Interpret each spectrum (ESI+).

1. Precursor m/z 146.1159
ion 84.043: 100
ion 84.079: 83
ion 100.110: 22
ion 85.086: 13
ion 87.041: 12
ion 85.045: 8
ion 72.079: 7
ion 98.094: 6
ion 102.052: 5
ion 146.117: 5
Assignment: Precursor loses CH2O2 to 100.110, C3H9N to 87.041. Low-mass fragments fit 100.110 C6H14N+, 84.079 C5H10N+, 72.079 C4H10N+. Commonly read as 84.079 (lysine or pipecolate immonium), though other structures fit. RT = 14 s

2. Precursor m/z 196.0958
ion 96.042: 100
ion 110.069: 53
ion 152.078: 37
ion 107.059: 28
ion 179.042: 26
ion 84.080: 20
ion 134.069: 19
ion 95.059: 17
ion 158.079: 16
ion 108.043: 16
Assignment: The ion is C10H14NO3+. A better scan would help confirm this. RT = 15 s

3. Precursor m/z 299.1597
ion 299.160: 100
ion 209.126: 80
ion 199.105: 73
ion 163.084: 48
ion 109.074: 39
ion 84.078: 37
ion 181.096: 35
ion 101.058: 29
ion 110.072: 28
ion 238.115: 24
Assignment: Formula candidates: C14H23N2O5+ (score 0.29, explains 87%). RT = 16 s

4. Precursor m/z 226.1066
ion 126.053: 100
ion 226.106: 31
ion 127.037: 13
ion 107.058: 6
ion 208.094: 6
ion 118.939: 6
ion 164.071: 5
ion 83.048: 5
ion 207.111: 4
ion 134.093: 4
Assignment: Best ion formula, uncertain: C11H16NO4+. A better scan would help confirm this. RT = 45 s.
Annotated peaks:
- 226.106 = C11H16NO4+ precursor
- 208.094 = C11H14NO3+
- 127.037 = C6H7O3+
- 126.053 = C6H8NO2+
- 83.048 = C5H7O+

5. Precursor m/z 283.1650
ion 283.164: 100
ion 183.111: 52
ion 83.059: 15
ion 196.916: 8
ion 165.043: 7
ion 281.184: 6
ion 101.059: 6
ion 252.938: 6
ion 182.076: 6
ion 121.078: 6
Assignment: Formula candidates: C14H23N2O4+ (score 0.32, explains 55%). RT = 70 s

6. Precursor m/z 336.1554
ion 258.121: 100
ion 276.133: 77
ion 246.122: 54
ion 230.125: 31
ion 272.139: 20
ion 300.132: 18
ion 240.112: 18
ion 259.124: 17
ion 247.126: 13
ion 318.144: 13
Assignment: Likely formula C16H21N3O5 ([M+H]+, ion C16H22N3O5+). RT = 84 s.
Annotated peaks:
- 300.132 = C16H18N3O3+
- 258.121 = C14H16N3O2+
- 246.122 = C13H16N3O2+
- 240.112 = C14H14N3O+
- 230.125 = C13H16N3O+

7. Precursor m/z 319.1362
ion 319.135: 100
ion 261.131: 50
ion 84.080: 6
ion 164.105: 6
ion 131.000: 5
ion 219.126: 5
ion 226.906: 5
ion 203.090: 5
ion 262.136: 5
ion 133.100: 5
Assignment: Low-mass fragments fit 133.100 C10H13+, 84.080 C5H10N+. RT = 137 s

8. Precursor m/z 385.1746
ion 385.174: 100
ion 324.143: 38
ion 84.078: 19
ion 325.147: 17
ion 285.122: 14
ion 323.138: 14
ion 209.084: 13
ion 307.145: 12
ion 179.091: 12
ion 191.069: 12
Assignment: Low-mass fragments fit 84.078 C5H10N+. Commonly read as 84.078 (lysine or pipecolate immonium), though other structures fit. RT = 150 s

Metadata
Sample origin: Mus musculus
Instrument: maXis
Preparation in this study: Samples extracted in 1:1 methanol/water with sulfamethazine, homogenized, dried and resuspended with sulfadimethoxine; C18 reversed-phase UHPLC-MS/MS on a Q-Exactive.
Run details: genotype: TH-Cre; treatment: activating DREADD virus with C21; time: day 5 of C21; material: feces
Repository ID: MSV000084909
